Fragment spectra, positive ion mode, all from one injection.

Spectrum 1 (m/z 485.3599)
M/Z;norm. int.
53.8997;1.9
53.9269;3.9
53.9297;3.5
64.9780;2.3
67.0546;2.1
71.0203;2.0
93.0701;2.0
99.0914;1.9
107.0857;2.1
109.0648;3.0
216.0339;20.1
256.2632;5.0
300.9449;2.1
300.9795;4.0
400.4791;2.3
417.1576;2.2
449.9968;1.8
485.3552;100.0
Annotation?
By mass alone: 107.0857 C8H11+, 93.0701 C7H9+, 67.0546 C5H7+. Formula: undetermined. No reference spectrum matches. The spectrum may be mixed. Observed at 7.0 min. Collision energy 40.

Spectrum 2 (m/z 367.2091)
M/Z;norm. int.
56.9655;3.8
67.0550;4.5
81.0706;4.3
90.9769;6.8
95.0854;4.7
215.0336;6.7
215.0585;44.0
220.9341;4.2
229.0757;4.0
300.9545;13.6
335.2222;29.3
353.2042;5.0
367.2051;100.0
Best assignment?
By mass alone: 95.0854 C7H11+, 81.0706 C6H9+, 67.0550 C5H7+. Formula: undetermined. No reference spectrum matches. The spectrum may be mixed. Observed at 7.1 min. Collision energy 40.

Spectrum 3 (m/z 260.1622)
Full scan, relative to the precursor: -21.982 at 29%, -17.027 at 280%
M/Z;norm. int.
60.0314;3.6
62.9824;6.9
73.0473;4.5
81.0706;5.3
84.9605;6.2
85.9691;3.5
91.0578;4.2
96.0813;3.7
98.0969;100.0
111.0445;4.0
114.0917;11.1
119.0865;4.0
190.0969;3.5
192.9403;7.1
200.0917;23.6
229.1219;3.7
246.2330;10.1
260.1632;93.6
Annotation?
By mass alone: 114.0917 C6H12NO+, 98.0969 C6H12N+, 81.0706 C6H9+. Formula: undetermined. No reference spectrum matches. Observed at 7.1 min. Collision energy 40.

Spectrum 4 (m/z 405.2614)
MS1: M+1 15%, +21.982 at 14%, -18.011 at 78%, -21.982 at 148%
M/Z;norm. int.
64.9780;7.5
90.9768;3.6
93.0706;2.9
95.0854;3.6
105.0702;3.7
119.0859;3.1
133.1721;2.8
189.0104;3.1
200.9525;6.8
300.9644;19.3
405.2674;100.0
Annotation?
By mass alone: 119.0859 C9H11+, 105.0702 C8H9+, 95.0854 C7H11+. Formula: undetermined. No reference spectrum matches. Observed at 7.1 min. Collision energy 40.

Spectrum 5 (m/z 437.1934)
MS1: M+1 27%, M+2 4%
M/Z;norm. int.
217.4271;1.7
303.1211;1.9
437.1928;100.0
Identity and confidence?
Tentative composition C24H30NaO6+. A better scan would help confirm this. Observed at 7.1 min. Collision energy 40.
Possible structures for C24H30O6 [M+Na]+ (probability): CCc1ccc(C2OC3COC(c4ccc(CC)cc4)OC3C(C(O)CO)O2)cc1: 6%; Eplerenone, COC(=O)C1CC2=CC(=O)CCC2(C)C23OC2CC2(C)C(CCC24CCC(=O)O4)C13: 3%; Dimethyldibenzylidene sorbitol, Cc1ccc(C2OC3COC(c4ccc(C)c(C)c4)OC3C(C(O)CO)O2)cc1C: 3%; none of these: 88%

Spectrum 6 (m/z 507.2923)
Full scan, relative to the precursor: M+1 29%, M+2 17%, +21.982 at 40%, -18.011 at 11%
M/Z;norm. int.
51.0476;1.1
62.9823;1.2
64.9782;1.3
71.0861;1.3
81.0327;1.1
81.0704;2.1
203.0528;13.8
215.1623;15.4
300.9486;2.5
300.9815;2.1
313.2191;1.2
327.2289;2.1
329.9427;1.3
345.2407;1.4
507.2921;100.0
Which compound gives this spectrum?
Mass differences fit C6H12O6 to 327.2289. Main product ions: 345.2407 C20H34NaO3+, 327.2289 C20H32NaO2+, 203.0528 C6H12NaO6+, 81.0704 C6H9+. Tentative composition C26H44NaO8+. Observed at 7.1 min. Collision energy 40.

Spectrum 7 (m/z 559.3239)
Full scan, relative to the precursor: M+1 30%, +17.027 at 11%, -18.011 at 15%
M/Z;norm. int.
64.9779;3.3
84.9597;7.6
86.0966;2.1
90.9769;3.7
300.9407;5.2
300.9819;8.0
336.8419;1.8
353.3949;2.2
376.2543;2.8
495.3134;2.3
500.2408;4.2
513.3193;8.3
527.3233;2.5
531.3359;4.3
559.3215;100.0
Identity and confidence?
Mass differences fit CH2O2 to 513.3193. By mass alone: 86.0966 C5H12N+. Possible markers: 86.0966 (leucine or isoleucine immonium). Formula: undetermined. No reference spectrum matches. Observed at 7.1 min. Collision energy 40.

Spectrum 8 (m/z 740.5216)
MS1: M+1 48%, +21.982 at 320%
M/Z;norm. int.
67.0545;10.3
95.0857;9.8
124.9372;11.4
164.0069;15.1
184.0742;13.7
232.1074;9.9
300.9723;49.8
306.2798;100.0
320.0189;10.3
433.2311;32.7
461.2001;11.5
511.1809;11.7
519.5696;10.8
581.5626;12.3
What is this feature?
Fragments: 306.2798 C20H36NO+, 184.0742 C5H15NO4P+. Likely LNAPE 18:2/N-18:2, CCCCCC=CCC=CCCCCCCCC(=O)NCCOP(=O)(O)OCC(O)COC(=O)CCCCCCCC=CCC=CCCCCC or a close isomer (C41H74NO8P, [M+H]+). Observed at 7.1 min. Collision energy 40.

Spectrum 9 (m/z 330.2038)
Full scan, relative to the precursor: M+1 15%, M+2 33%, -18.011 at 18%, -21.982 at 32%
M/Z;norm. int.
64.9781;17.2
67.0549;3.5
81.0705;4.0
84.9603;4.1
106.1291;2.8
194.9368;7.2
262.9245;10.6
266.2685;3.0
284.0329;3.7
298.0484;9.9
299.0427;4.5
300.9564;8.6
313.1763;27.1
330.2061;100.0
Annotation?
Tentative composition C18H29NNaO3+. Another ion of the same compound would help confirm this. Observed at 7.1 min. Collision energy 40.

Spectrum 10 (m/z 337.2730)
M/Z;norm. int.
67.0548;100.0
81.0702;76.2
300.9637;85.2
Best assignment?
Fragment formulas: 81.0702 C6H9+, 67.0548 C5H7+. C21H37O3+; most likely C21H36O3 as [M+H]+. No structure assigned. The spectrum may be mixed. Observed at 7.1 min. Collision energy 40.
Possible structures for C21H36O3 [M+H]+ (probability): Pregnanetriol, CC(O)C1(O)CCC2C3CCC4CC(O)CCC4(C)C3CCC21C: 23%; 3-hexadec-15-enylidene-5-(hydroxymethyl)oxolan-2-one, C=CCCCCCCCCCCCCCC=C1CC(CO)OC1=O: 6%; none of these: 71%

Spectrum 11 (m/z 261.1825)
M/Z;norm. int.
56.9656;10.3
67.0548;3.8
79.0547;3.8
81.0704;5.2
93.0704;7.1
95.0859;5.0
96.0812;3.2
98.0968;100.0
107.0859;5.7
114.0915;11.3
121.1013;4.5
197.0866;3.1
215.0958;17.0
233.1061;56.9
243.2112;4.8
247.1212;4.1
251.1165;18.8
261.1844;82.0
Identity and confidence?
By mass alone: 114.0915 C6H12NO+, 98.0968 C6H12N+, 93.0704 C7H9+. Formula: undetermined. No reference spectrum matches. The spectrum may be mixed. Observed at 7.2 min. Collision energy 40.

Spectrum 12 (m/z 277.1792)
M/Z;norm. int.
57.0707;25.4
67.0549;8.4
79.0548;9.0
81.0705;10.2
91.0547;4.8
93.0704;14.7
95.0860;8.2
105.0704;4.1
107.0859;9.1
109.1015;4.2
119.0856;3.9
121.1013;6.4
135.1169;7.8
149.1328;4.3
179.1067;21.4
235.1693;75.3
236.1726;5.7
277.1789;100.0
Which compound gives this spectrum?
Mass differences fit C2H2O to 235.1693. Ranked ion formulas (unconfirmed): C17H25O3+ (score 0.82, explains 93%). Under C17H25O3+: assigned ions: 235.1693 C15H23O2+, 179.1067 C11H15O2+, 107.0859 C8H11+, 93.0704 C7H9+, 81.0705 C6H9+, 57.0707 C4H9+. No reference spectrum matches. The spectrum may be mixed. Observed at 7.2 min. Collision energy 40.

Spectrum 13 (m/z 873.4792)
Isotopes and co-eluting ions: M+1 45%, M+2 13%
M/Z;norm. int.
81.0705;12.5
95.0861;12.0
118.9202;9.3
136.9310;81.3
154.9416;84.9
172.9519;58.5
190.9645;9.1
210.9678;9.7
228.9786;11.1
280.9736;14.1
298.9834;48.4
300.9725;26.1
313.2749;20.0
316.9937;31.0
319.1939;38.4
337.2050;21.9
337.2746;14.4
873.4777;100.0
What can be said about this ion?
By mass alone: 95.0861 C7H11+, 81.0705 C6H9+. Formula: undetermined. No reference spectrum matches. Observed at 7.2 min. Collision energy 40.

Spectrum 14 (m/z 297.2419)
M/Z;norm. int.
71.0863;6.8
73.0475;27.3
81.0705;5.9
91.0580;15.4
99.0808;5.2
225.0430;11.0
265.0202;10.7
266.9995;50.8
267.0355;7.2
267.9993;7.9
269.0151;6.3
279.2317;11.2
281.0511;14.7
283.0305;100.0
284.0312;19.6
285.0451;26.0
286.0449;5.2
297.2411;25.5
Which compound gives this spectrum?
Likely siloxane background ion. The spectrum may be mixed. Observed at 7.2 min. Collision energy 40.

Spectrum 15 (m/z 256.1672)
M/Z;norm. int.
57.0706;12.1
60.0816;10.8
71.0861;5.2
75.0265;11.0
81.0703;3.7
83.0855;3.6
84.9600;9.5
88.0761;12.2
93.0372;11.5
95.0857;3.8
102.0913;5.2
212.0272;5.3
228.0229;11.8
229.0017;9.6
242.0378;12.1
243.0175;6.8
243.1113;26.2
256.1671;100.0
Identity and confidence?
By mass alone: 88.0761 C4H10NO+, 60.0816 C3H10N+, 57.0706 C4H9+. Formula: undetermined. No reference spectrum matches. The spectrum may be mixed. Observed at 7.3 min. Collision energy 40.

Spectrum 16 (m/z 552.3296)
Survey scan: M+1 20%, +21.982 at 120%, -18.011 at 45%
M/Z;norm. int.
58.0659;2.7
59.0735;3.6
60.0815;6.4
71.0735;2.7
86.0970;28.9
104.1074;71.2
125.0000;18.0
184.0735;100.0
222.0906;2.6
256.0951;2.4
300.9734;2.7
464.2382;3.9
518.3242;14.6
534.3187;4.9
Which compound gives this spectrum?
Fragment formulas: 534.3187 C26H49NO8P+, 184.0735 C5H15NO4P+, 125.0000 C2H6O4P+, 104.1074 C5H14NO+, 86.0970 C5H12N+, 60.0815 C3H10N+. A weak lead: LPC 18:2;O2, C26H50NO9P, [M+H]+. Observed at 7.3 min. Collision energy 40.

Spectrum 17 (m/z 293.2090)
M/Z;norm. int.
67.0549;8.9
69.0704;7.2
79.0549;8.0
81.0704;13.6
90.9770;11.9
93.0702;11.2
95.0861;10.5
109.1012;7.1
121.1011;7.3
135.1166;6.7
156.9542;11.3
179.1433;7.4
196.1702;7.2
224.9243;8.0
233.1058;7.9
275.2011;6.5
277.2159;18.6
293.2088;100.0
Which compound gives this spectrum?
By mass alone: 95.0861 C7H11+, 93.0702 C7H9+, 81.0704 C6H9+. Formula: undetermined. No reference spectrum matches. The spectrum may be mixed. Observed at 7.3 min. Collision energy 40.

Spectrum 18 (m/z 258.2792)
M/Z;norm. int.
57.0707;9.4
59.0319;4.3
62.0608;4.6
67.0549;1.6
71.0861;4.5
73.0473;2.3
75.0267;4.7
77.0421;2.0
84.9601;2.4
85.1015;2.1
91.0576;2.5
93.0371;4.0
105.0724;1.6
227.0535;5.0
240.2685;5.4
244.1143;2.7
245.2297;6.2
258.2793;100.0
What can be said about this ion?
Mass differences fit H2O to 240.2685. Main product ions: 240.2685 C16H34N+, 62.0608 C2H8NO+, 57.0707 C4H9+. C16H36NO+; most likely C16H35NO as [M+H]+. No structure assigned. The spectrum may be mixed. Observed at 7.3 min. Collision energy 40.

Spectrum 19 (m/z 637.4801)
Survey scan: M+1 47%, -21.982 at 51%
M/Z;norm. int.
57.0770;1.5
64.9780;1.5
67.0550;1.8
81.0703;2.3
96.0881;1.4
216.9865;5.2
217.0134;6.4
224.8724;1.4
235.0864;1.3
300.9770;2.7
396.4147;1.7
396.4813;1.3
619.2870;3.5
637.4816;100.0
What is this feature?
By mass alone: 81.0703 C6H9+, 67.0550 C5H7+. Formula: undetermined. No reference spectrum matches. Observed at 7.4 min. Collision energy 40.

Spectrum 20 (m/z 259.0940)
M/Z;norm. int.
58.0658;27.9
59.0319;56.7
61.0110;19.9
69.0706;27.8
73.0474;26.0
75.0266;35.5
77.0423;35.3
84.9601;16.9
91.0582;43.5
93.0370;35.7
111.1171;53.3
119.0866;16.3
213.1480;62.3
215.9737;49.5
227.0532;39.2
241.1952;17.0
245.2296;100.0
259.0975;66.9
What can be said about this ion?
By mass alone: 119.0866 C9H11+, 69.0706 C5H9+, 58.0658 C3H8N+. Formula: undetermined. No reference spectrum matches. The spectrum may be mixed. Observed at 7.4 min. Collision energy 40.

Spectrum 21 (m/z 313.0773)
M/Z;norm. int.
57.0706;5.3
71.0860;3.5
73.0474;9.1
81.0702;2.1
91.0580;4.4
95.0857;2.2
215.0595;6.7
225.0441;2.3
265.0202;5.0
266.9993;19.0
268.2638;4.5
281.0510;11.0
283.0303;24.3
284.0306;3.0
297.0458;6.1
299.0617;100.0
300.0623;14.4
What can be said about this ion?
By mass alone: 57.0706 C4H9+. Formula: undetermined. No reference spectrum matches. The spectrum may be mixed. Observed at 7.4 min. Collision energy 40.

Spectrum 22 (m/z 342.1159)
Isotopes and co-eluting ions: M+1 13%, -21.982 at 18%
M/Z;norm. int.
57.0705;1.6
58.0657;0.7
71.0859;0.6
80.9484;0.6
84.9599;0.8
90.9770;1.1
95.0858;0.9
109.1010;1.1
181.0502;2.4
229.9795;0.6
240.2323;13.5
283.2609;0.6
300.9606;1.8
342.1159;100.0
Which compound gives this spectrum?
By mass alone: 109.1010 C8H13+, 95.0858 C7H11+, 57.0705 C4H9+. Formula: undetermined. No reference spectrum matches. Observed at 7.4 min. Collision energy 40.

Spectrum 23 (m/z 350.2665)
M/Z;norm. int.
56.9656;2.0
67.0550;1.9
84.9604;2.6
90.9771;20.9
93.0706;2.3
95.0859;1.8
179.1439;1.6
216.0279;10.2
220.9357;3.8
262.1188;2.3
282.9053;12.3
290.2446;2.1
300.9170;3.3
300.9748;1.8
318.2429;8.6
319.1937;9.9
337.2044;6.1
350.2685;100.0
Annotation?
Tentative composition C19H37NNaO3+. Another ion of the same compound would help confirm this. The spectrum may be mixed. Observed at 7.4 min. Collision energy 40.

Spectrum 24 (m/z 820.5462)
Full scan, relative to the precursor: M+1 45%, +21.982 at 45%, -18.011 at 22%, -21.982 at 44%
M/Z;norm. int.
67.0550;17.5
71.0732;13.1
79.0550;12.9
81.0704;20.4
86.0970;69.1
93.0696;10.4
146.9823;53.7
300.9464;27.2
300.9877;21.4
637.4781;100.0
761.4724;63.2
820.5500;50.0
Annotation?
Mass differences fit C3H9N to 761.4724. Fragment formulas: 637.4781 C41H66O3P+, 86.0970 C5H12N+. Tentative composition C44H80NNaO9P+. Observed at 7.4 min. Collision energy 40.

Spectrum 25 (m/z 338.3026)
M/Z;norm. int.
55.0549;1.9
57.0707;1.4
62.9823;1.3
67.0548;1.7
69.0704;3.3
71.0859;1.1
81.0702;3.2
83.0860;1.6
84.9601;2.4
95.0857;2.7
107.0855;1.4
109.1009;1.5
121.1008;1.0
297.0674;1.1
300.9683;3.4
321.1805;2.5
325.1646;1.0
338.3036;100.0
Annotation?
Composition C19H41NNaO2+; not identified further. Another ion of the same compound would help confirm this. The spectrum may be mixed. Observed at 7.5 min. Collision energy 40.

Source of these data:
Sample origin: Triticum aestivum
MS platform: Thermo Q Exactive HF-X Orbitrap
Run details: extract: 80% methanol; method: positive polarity, C18; material: grain; strain: Zhengmai 7698; cultivar: ZM7698; sample source: wheat grains
Project: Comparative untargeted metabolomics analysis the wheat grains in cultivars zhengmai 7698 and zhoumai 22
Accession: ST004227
